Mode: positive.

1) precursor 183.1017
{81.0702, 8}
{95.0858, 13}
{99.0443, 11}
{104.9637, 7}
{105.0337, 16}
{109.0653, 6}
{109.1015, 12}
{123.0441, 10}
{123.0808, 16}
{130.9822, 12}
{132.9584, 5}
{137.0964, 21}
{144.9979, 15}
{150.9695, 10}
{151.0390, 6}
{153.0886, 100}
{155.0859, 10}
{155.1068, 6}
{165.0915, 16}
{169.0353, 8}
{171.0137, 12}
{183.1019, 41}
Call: Likely formula C10H14O3 ([M+H]+, ion C10H15O3+). RT = 6.3 min

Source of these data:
Acquired on: Q Exactive HF
Setting: river, Luxembourg monitoring
Material: river surface water
Method: LC-HRMS Q Exactive HF, positive mode
Extract: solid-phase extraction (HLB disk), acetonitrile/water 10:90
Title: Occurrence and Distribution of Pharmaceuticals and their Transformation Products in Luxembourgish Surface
